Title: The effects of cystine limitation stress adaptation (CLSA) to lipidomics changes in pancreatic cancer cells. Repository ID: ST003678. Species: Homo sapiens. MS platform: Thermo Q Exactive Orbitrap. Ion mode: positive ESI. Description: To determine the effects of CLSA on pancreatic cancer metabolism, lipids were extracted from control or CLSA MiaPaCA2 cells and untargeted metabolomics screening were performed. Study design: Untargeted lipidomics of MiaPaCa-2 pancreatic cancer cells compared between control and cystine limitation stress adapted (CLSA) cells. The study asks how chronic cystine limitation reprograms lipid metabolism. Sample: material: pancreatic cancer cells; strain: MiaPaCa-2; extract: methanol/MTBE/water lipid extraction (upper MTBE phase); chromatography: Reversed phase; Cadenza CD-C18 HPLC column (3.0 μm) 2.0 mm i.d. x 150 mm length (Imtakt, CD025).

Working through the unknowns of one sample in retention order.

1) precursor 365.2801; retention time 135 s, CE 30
58.066 | 177 = C3H8N+
60.082 | 276 = C3H10N+
88.113 | 494 = C5H14N+
91.055 | 101 = C7H7+
100.113 | 142 = C6H14N+
102.128 | 148 = C6H16N+
114.128 | 541 = C7H16N+
134.097 | 818 = C9H12N+
135.104 | 1000 = C9H13N+•
142.159 | 100 = C9H20N+
149.023 | 84 = C8H5O3+
156.175 | 113 = C10H22N+
171.138 | 85 = C10H19O2+
206.154 | 439 = C13H20NO+
220.170 | 773 = C14H22NO+
228.232 | 129 = C14H30NO+
234.185 | 857 = C15H24NO+
248.201 | 722 = C16H26NO+
262.216 | 481 = C17H28NO+
276.232 | 227 = C18H30NO+ (C3H7NO2 lost)
290.248 | 103 = C19H32NO+ (C2H5NO2 lost)
302.285 | 85
Assignment: Tentative composition C21H37N2O3+. Confidence 0.65.

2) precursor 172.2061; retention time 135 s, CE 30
57.071 | 14 = C4H9+
67.055 | 12
71.086 | 29 = C5H11+
85.065 | 10
85.102 | 60 = C6H13+ (C5H13N lost)
88.113 | 112 = C5H14N+ (C6H12 lost)
89.072 | 6
95.050 | 7
102.128 | 51 = C6H16N+ (C5H10 lost)
107.001 | 23
109.102 | 14
112.084 | 11
112.112 | 29
113.060 | 8
116.107 | 20
125.012 | 10
126.100 | 6
130.017 | 16
130.159 | 22 = C8H20N+ (C3H6 lost)
137.060 | 8
149.048 | 8
172.206 | 1000 = C11H26N+ (precursor)
Assignment: Tentative composition C11H26N+. The call may need more than this one scan. Confidence 0.84.
Structure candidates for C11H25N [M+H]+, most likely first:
23% 3-methyl-N-pentan-2-ylpentan-2-amine, CCCC(C)NC(C)C(C)CC
77% other

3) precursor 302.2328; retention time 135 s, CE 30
60.082 | 809
74.097 | 447
83.050 | 212 = C5H7O+
84.045 | 109
88.113 | 344
91.055 | 324 = C7H7+
95.086 | 115 = C7H11+
97.065 | 228 = C6H9O+
99.045 | 306 = C5H7O2+
101.060 | 143 = C5H9O2+
102.128 | 796
111.081 | 113 = C7H11O+
113.060 | 129 = C6H9O2+
123.081 | 131 = C8H11O+
123.117 | 430 = C9H15+
125.096 | 143 = C8H13O+
161.096 | 167 = C11H13O+
189.091 | 295
207.102 | 193
210.222 | 227 = C14H28N+ (C2H4O4 lost)
225.112 | 1000
267.196 | 165 = C16H27O3+ (H2O + NH3 lost)
Assignment: Tentative composition C16H32NO4+. Confidence 0.90. The spectrum may be mixed.

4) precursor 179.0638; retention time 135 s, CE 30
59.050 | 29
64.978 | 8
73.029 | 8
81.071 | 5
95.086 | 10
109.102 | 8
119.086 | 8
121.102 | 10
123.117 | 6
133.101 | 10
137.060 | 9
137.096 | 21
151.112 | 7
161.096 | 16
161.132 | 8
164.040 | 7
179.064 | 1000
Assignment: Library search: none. Formula: undetermined. Fragments with one fitting formula: 119.086 C9H11+.

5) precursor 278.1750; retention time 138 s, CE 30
57.071 | 59 = C4H9+
97.065 | 181 = C6H9O+
101.060 | 40 = C5H9O2+
115.076 | 221 = C6H11O2+
125.060 | 65 = C7H9O2+
130.159 | 466 = C8H20N+
148.039 | 68 = C8H6NO2+
149.023 | 1000 = C8H5O3+
204.102 | 327 = C12H14NO2+ (C4H10O lost)
222.121 | 43
260.165 | 238 = C16H22NO2+ (H2O lost)
Assignment: [M+H]+ of C16H23NO3; best candidate, uncertain: 2-(dibutylcarbamoyl)benzoic acid, CCCCN(CCCC)C(=O)c1ccccc1C(=O)O. Likely class: Benzene and substituted derivatives. Confidence 0.61.
Structure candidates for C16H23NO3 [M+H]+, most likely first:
61% 2-(dibutylcarbamoyl)benzoic acid, CCCCN(CCCC)C(=O)c1ccccc1C(=O)O
39% other

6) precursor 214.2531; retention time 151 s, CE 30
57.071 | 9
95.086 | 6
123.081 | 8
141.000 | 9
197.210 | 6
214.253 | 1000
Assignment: Tentative composition C14H32N+.

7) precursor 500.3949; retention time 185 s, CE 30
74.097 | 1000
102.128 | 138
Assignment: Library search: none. Candidate ion formulas, none certain: C28H54NO6+ (score 0.88, explains 84%). Assuming C28H54NO6+: fragment formulas: 102.128 C6H16N+, 74.097 C4H12N+.

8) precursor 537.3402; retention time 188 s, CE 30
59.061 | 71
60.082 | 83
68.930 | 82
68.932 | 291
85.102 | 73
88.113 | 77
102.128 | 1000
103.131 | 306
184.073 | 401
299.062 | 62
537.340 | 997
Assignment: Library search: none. Formula: undetermined. Fragments with one fitting formula: 102.128 C6H16N+, 88.113 C5H14N+, 85.102 C6H13+, 59.061 C2H7N2+.

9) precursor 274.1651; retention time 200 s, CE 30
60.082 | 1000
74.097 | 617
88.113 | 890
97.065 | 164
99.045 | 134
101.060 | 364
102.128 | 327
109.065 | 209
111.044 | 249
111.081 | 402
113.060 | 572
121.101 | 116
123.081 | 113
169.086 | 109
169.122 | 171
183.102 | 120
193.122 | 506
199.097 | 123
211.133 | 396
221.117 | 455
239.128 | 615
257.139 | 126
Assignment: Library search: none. Formula: undetermined. Neutral losses: NH3 to 257.139, H2O + NH3 to 239.128, C3H9NO2 to 183.102. Fragments with one fitting formula: 123.081 C8H11O+, 121.101 C9H13+, 113.060 C6H9O2+, 111.081 C7H11O+, 111.044 C6H7O2+, 109.065 C7H9O+, 102.128 C6H16N+, 101.060 C5H9O2+, 99.045 C5H7O2+, 97.065 C6H9O+, 88.113 C5H14N+, 74.097 C4H12N+.

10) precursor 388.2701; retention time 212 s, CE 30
60.082 | 481
69.025 | 44
74.097 | 241
85.102 | 94 = C6H13+
88.113 | 656
102.128 | 1000
Assignment: Tentative composition C20H38NO6+. Confidence 0.81. The spectrum may be mixed.

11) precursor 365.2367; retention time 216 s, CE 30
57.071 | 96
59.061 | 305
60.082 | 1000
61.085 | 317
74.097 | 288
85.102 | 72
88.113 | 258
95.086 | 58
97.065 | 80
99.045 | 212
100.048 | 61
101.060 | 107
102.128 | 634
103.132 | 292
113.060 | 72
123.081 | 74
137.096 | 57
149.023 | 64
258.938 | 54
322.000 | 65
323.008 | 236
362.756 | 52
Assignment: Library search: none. Formula: undetermined. Fragments with one fitting formula: 123.081 C8H11O+, 113.060 C6H9O2+, 102.128 C6H16N+, 101.060 C5H9O2+, 99.045 C5H7O2+, 97.065 C6H9O+, 95.086 C7H11+, 88.113 C5H14N+, 85.102 C6H13+, 74.097 C4H12N+.

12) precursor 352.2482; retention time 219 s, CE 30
57.034 | 40 = C3H5O+
60.082 | 136 = C3H10N+
67.055 | 40 = C5H7+
74.097 | 1000 = C4H12N+
85.066 | 45 = C5H9O+
85.102 | 40 = C6H13+
88.113 | 216 = C5H14N+
95.086 | 92 = C7H11+
97.065 | 197 = C6H9O+
99.045 | 40 = C5H7O2+
101.060 | 199 = C5H9O2+
102.128 | 296 = C6H16N+
113.060 | 121 = C6H9O2+
115.076 | 52 = C6H11O2+
121.089 | 40
123.081 | 97 = C8H11O+
131.070 | 123 = C6H11O3+
Assignment: Tentative composition C20H34NO4+. Confidence 0.61. The spectrum may be mixed.

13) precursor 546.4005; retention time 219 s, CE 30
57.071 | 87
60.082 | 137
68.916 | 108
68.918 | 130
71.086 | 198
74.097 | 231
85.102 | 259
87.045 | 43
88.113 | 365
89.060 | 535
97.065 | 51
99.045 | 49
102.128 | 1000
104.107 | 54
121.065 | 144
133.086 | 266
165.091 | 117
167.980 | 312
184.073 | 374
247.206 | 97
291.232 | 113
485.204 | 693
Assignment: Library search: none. Formula: undetermined. Fragments with one fitting formula: 133.086 C6H13O3+, 121.065 C8H9O+, 104.107 C5H14NO+, 102.128 C6H16N+, 97.065 C6H9O+, 89.060 C4H9O2+, 88.113 C5H14N+, 85.102 C6H13+, 74.097 C4H12N+, 71.086 C5H11+, 60.082 C3H10N+.

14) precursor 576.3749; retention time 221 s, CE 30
60.082 | 113
74.097 | 157
85.102 | 89 = C6H13+
88.113 | 219
89.060 | 44 = C4H9O2+
99.045 | 112 = C5H7O2+
102.128 | 1000
Assignment: Tentative composition C29H54NO10+. The call may need more than this one scan. Confidence 0.75.

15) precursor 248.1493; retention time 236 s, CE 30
55.055 | 228 = C4H7+
57.034 | 556 = C3H5O+
59.050 | 858 = C3H7O+
60.082 | 480
71.050 | 658 = C4H7O+
73.066 | 151 = C4H9O+
74.097 | 800
85.065 | 221 = C5H9O+
97.065 | 646 = C6H9O+
99.045 | 818 = C5H7O2+
101.060 | 1000 = C5H9O2+
107.086 | 183 = C8H11+
111.044 | 262 = C6H7O2+
111.081 | 241 = C7H11O+
113.060 | 771 = C6H9O2+
121.102 | 198 = C9H13+
123.081 | 511 = C8H11O+
131.070 | 240 = C6H11O3+
137.096 | 146 = C9H13O+
171.065 | 417 = C8H11O4+ (C3H11NO lost)
195.102 | 196 = C11H15O3+ (2 H2O + NH3 lost)
213.112 | 186 = C11H17O4+ (H2O + NH3 lost)
Assignment: Tentative composition C11H22NO5+. Confidence 0.87.
